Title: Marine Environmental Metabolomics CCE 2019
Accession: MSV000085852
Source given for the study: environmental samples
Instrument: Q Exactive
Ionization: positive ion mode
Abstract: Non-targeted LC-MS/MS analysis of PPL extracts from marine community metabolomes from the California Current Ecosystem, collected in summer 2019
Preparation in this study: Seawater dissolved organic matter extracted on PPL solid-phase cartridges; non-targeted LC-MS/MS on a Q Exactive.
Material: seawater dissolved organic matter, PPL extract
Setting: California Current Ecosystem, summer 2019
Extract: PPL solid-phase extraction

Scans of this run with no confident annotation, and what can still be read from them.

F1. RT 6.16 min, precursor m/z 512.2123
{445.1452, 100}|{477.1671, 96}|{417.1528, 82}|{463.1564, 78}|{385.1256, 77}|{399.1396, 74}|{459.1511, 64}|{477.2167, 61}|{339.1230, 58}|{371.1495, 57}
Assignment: Ion formula C24H34NO11+; adduct and structure open. This scan alone may not settle the call.

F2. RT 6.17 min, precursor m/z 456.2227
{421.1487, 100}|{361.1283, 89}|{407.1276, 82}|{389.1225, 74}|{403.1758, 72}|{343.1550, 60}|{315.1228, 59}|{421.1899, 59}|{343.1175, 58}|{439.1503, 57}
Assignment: C22H34NO9+; most likely C22H30O9 as [M+NH4]+. No structure assigned.

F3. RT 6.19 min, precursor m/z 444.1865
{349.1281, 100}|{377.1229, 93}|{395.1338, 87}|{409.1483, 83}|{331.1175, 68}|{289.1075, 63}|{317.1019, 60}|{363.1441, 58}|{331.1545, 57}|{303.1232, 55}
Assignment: C20H30NO10+; most likely C20H26O10 as [M+NH4]+. No structure assigned. Confidence 0.99.
Fragment ions: 303.1232: C17H19O5+; 317.1019: C17H17O6+; 331.1545: C19H23O5+; 363.1441: C19H23O7+ loss of CH7NO3; 395.1338: C19H23O9+ loss of CH7NO

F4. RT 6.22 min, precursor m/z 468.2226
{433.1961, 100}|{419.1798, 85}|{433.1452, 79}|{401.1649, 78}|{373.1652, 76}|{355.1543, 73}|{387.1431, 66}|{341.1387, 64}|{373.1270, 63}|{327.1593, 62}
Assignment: C23H34NO9+; most likely C23H30O9 as [M+NH4]+. No structure assigned.

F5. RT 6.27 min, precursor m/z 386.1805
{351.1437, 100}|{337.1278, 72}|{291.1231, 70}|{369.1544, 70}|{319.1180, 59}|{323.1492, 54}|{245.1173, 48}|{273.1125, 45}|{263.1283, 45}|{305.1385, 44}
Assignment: C18H28NO8+; most likely C18H24O8 as [M+NH4]+. No structure assigned. Confidence 0.99.
Fragment ions: 245.1173: C15H17O3+; 263.1283: C15H19O4+; 273.1125: C16H17O4+; 291.1231: C16H19O5+ loss of C2H9NO3; 305.1385: C17H21O5+ loss of CH7NO3; 319.1180: C17H19O6+ loss of CH9NO2; 323.1492: C17H23O6+ loss of CH5NO2; 369.1544: C18H25O8+ loss of NH3

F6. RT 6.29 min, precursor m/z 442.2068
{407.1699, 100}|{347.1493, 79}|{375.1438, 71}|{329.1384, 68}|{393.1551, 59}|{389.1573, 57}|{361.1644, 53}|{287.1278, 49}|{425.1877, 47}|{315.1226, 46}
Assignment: C21H32NO9+; most likely C21H28O9 as [M+NH4]+. No structure assigned.

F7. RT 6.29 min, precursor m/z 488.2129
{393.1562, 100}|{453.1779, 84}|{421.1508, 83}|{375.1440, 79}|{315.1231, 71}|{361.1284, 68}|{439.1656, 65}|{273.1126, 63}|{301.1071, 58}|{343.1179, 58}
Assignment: C22H34NO11+; most likely C22H30O11 as [M+NH4]+. No structure assigned.

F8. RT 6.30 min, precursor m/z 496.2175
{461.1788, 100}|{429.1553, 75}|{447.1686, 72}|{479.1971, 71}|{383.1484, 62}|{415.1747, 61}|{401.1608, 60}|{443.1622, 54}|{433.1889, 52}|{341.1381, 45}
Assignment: Ion formula C24H34NO10+; adduct and structure open.

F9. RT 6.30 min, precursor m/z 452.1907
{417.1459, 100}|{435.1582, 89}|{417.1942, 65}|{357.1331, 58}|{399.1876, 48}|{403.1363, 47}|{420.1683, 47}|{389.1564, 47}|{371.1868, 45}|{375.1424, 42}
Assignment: Ion formula C22H30NO9+; adduct and structure open.

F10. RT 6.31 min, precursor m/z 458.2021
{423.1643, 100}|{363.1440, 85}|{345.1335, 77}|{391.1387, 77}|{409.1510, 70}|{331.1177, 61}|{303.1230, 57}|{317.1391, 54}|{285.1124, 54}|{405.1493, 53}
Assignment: C21H32NO10+; most likely C21H28O10 as [M+NH4]+. No structure assigned. Confidence 0.97.
Fragment ions: 317.1391: C18H21O5+; 331.1177: C18H19O6+; 345.1335: C19H21O6+; 363.1440: C19H23O7+ loss of C2H9NO3; 391.1387: C20H23O8+ loss of CH9NO2; 409.1510: C20H25O9+ loss of CH7NO

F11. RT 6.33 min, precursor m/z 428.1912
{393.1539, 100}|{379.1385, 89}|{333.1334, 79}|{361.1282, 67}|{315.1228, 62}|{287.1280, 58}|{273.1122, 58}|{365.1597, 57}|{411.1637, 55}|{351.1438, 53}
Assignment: C20H30NO9+; most likely C20H26O9 as [M+NH4]+. No structure assigned. Confidence 0.96.
Fragment ions: 287.1280: C17H19O4+; 315.1228: C18H19O5+; 333.1334: C18H21O6+ loss of C2H9NO3; 351.1438: C18H23O7+ loss of C2H7NO2; 361.1282: C19H21O7+ loss of CH9NO2; 365.1597: C19H25O7+ loss of CH5NO2

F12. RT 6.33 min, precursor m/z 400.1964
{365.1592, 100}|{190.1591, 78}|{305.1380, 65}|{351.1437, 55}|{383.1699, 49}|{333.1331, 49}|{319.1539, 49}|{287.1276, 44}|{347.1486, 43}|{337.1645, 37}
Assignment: Ion formula C19H30NO8+; adduct and structure open.

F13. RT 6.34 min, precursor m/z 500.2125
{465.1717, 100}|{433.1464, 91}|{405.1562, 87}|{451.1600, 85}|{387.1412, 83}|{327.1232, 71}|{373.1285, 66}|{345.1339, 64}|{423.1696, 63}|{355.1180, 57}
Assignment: Ion formula C23H34NO11+; adduct and structure open.

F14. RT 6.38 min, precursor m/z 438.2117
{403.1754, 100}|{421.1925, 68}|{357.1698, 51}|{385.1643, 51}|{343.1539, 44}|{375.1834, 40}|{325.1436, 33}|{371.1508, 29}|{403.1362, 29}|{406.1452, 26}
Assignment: C22H32NO8+; most likely C22H28O8 as [M+NH4]+. No structure assigned.

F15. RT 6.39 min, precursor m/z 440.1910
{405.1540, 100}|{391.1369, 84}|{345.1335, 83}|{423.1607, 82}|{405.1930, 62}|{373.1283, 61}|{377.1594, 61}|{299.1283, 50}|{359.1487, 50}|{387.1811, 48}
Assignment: C21H30NO9+; most likely C21H26O9 as [M+NH4]+. No structure assigned.

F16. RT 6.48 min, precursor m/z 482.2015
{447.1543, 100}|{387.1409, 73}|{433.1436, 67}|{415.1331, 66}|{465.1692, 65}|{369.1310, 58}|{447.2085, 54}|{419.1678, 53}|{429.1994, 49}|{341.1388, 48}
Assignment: Ion formula C23H32NO10+; adduct and structure open.

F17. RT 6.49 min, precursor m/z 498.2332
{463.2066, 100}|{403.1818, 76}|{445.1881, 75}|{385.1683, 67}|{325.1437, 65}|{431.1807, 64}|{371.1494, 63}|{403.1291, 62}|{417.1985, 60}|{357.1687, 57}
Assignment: Ion formula C24H36NO10+; adduct and structure open. This scan alone may not settle the call.

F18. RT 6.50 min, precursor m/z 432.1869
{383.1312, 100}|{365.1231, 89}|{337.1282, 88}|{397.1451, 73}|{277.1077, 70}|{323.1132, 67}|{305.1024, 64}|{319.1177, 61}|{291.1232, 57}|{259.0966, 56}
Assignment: C19H30NO10+; most likely C19H26O10 as [M+NH4]+. No structure assigned. Confidence 0.93.
Fragment ions: 291.1232: C16H19O5+; 305.1024: C16H17O6+; 319.1177: C17H19O6+; 323.1132: C16H19O7+; 337.1282: C17H21O7+ loss of C2H9NO3; 365.1231: C18H21O8+ loss of CH9NO2

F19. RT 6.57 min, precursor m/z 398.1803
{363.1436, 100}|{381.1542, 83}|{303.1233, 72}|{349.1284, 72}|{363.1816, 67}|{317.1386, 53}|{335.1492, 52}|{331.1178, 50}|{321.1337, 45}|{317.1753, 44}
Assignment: C19H28NO8+; most likely C19H24O8 as [M+NH4]+. No structure assigned. Confidence 0.99.
Fragment ions: 303.1233: C17H19O5+ loss of C2H9NO3; 317.1386: C18H21O5+ loss of CH7NO3; 321.1337: C17H21O6+ loss of C2H7NO2; 331.1178: C18H19O6+ loss of CH9NO2; 335.1492: C18H23O6+ loss of CH5NO2; 349.1284: C18H21O7+ loss of CH7NO

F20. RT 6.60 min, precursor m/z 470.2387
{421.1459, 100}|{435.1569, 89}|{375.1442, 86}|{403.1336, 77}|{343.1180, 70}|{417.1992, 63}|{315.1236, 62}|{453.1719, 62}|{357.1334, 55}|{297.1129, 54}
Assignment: C23H36NO9+; most likely C23H32O9 as [M+NH4]+. No structure assigned. Much of the strong signal is not assigned to this ion.

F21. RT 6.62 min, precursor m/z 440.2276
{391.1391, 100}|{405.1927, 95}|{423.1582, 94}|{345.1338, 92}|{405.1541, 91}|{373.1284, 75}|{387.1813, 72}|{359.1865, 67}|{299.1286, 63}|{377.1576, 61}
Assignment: C22H34NO8+; most likely C22H30O8 as [M+NH4]+. No structure assigned.

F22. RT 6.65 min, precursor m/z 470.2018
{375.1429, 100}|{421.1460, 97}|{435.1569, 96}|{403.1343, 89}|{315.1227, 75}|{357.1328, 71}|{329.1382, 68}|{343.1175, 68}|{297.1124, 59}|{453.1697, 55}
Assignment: Ion formula C22H32NO10+; adduct and structure open.

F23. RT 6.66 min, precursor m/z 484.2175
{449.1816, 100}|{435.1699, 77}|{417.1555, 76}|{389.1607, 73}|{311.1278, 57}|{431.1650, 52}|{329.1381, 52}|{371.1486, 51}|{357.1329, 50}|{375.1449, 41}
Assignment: C23H34NO10+; most likely C23H30O10 as [M+NH4]+. No structure assigned.

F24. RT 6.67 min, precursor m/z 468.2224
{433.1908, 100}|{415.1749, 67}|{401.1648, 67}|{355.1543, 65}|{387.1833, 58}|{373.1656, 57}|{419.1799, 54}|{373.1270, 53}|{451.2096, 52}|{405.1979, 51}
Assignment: C23H34NO9+; most likely C23H30O9 as [M+NH4]+. No structure assigned.

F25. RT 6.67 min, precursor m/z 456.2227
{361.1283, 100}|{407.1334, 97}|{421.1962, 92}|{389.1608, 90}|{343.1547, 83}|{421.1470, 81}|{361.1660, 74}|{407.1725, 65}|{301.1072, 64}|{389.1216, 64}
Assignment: C22H34NO9+; most likely C22H30O9 as [M+NH4]+. No structure assigned.

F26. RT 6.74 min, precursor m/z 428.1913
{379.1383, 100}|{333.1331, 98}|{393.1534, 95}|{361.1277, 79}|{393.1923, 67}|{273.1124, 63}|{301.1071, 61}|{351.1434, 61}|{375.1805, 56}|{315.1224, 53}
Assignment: C20H30NO9+; most likely C20H26O9 as [M+NH4]+. No structure assigned.

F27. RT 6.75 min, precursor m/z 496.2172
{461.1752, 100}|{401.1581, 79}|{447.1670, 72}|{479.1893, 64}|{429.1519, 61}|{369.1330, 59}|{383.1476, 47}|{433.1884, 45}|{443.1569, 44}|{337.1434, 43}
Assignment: Ion formula C24H34NO10+; adduct and structure open. Confidence 1.00.
Fragment ions: 337.1434: C21H21O4+; 433.1884: C23H29O8+ loss of CH5NO2; 447.1670: C23H27O9+ loss of CH7NO

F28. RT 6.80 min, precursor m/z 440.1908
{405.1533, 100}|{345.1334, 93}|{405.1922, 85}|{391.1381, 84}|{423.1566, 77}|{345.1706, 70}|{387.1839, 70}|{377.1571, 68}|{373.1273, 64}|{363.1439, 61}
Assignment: C21H30NO9+; most likely C21H26O9 as [M+NH4]+. No structure assigned.

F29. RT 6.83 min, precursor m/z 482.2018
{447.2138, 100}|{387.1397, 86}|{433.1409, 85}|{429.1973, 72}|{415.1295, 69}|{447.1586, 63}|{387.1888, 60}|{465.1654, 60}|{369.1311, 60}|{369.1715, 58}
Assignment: Ion formula C23H32NO10+; adduct and structure open.

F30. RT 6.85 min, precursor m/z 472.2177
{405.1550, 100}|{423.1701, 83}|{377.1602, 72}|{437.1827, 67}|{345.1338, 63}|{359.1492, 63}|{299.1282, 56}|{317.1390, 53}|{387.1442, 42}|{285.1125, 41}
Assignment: C22H34NO10+; most likely C22H30O10 as [M+NH4]+. No structure assigned.

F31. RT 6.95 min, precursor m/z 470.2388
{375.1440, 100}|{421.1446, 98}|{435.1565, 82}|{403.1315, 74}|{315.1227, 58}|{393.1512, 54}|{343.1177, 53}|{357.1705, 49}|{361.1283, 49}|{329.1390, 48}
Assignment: C23H36NO9+; most likely C23H32O9 as [M+NH4]+. No structure assigned.

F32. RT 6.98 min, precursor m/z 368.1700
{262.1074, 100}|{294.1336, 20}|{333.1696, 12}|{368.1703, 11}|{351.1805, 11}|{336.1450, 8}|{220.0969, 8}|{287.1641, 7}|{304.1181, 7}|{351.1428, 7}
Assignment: Ion formula probably C18H26NO7+. Confidence 0.62.
Fragment ions: 220.0969: C12H14NO3+; 262.1074: C14H16NO4+; 294.1336: C15H20NO5+ loss of C3H6O2; 304.1181: C16H18NO5+ loss of C2H8O2; 336.1450: C17H22NO6+ loss of CH4O; 368.1703: C18H26NO7+ (precursor)

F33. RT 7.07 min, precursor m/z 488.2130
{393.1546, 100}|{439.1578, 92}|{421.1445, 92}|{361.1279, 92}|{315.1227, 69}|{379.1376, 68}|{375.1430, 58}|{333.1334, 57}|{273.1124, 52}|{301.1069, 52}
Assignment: C22H34NO11+; most likely C22H30O11 as [M+NH4]+. No structure assigned.

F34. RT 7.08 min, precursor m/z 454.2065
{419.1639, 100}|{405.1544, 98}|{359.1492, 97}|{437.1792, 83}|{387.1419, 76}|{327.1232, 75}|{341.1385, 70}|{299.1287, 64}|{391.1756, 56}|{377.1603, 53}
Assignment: Ion formula C22H32NO9+; adduct and structure open. Confidence 1.00.
Fragment ions: 327.1232: C19H19O5+; 341.1385: C20H21O5+; 359.1492: C20H23O6+ loss of C2H9NO3; 377.1603: C20H25O7+ loss of C2H7NO2; 391.1756: C21H27O7+ loss of CH5NO2; 405.1544: C21H25O8+ loss of CH7NO
